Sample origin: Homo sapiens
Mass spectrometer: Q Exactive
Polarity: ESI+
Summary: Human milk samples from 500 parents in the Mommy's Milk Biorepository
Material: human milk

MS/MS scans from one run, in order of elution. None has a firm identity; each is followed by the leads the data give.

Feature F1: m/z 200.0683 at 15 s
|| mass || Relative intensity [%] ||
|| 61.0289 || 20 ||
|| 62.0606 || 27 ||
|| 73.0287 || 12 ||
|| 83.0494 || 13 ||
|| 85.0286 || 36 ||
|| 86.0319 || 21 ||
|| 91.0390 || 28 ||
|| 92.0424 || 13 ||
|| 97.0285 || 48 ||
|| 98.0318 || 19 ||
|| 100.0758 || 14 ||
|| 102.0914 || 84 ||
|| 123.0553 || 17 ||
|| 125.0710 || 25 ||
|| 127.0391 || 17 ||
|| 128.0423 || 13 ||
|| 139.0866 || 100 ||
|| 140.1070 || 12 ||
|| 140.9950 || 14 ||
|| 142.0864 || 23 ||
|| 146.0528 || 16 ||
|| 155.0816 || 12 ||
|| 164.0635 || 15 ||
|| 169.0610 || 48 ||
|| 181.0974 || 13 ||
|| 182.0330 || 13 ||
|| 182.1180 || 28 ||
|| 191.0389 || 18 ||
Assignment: Tentative composition C7H15KNO3+. Another ion of the same compound would help confirm this.

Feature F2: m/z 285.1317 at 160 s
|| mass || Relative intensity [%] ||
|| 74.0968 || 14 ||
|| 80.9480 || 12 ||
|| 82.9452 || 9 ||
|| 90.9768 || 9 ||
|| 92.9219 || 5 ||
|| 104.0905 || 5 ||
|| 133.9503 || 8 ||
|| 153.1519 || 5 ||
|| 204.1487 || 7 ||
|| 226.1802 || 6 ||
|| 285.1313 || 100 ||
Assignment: Tentative composition C12H22NaO6+. Another ion of the same compound would help confirm this.

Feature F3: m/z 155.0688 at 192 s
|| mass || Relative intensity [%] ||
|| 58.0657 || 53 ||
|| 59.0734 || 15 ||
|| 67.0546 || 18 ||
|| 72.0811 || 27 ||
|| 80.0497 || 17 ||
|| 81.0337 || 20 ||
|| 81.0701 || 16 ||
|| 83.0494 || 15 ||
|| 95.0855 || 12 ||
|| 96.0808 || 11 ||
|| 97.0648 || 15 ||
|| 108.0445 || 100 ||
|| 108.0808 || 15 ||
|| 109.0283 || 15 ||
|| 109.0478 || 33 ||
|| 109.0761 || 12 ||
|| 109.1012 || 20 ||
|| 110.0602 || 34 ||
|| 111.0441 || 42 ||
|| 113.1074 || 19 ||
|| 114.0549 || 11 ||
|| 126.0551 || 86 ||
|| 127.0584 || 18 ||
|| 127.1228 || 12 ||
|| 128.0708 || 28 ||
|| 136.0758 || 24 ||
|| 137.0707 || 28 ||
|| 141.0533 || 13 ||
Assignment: Fragments with one fitting formula: 126.0551 C6H8NO2+, 114.0549 C5H8NO2+, 111.0441 C6H7O2+, 110.0602 C6H8NO+, 109.0761 C6H9N2+, 109.0283 C6H5O2+, 108.0445 C6H6NO+, 97.0648 C6H9O+, 95.0855 C7H11+, 83.0494 C5H7O+, 81.0701 C6H9+, 81.0337 C5H5O+, 80.0497 C5H6N+, 67.0546 C5H7+. Formula: undetermined. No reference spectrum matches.

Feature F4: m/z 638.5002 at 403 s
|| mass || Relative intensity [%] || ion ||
|| 60.0118 || 4 ||  ||
|| 67.0547 || 4 ||  ||
|| 71.0860 || 5 || C5H11+ ||
|| 81.0701 || 11 || C6H9+ ||
|| 93.0701 || 5 || C7H9+ ||
|| 95.0856 || 13 || C7H11+ ||
|| 107.0856 || 7 || C8H11+ ||
|| 113.0682 || 4 ||  ||
|| 119.0854 || 6 || C9H11+ ||
|| 121.1013 || 16 || C9H13+ ||
|| 133.1012 || 10 || C10H13+ ||
|| 135.1170 || 10 || C10H15+ ||
|| 169.8872 || 4 ||  ||
|| 251.0318 || 5 ||  ||
|| 255.1748 || 8 || C18H23O+ ||
|| 259.0767 || 5 ||  ||
|| 263.2014 || 10 || C17H27O2+ ||
|| 273.1850 || 10 || C18H25O2+ ||
|| 276.1576 || 5 ||  ||
|| 291.1962 || 14 || C18H27O3+ ||
|| 365.2327 || 100 || C21H33O5+ ||
|| 366.2362 || 16 ||  ||
|| 449.1906 || 5 ||  ||
|| 469.4104 || 4 ||  ||
|| 616.7569 || 6 ||  ||
Assignment: Ion C37H68NO7+, likely [M+NH4]+ of C37H64O7; structure open.

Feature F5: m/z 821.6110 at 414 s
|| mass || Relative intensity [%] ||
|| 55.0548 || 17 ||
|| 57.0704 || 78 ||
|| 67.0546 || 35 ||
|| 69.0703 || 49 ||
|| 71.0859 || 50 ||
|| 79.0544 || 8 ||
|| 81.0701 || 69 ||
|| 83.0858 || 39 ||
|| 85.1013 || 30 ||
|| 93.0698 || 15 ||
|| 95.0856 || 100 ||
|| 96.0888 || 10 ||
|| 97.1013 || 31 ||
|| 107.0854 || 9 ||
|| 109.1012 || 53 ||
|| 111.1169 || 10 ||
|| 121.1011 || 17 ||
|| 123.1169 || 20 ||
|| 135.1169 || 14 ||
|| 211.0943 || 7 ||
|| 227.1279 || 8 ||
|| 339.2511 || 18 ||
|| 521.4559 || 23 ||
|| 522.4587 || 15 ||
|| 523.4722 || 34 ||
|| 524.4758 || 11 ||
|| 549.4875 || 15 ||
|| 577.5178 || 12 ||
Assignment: Fragments with one fitting formula: 135.1169 C10H15+, 123.1169 C9H15+, 121.1011 C9H13+, 111.1169 C8H15+, 109.1012 C8H13+, 107.0854 C8H11+, 97.1013 C7H13+, 95.0856 C7H11+, 93.0698 C7H9+, 85.1013 C6H13+, 83.0858 C6H11+, 81.0701 C6H9+, 79.0544 C6H7+, 71.0859 C5H11+, 69.0703 C5H9+, 67.0546 C5H7+. Formula: undetermined. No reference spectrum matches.

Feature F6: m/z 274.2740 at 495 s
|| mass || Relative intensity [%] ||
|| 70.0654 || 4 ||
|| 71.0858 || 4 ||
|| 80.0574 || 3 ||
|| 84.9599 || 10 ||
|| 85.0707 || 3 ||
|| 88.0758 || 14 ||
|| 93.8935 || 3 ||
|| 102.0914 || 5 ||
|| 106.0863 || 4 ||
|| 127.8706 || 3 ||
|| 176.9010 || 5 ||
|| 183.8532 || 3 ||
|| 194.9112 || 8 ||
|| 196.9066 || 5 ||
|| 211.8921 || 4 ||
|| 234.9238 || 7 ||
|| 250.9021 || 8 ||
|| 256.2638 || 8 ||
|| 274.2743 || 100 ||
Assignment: Tentative composition C16H36NO2+.
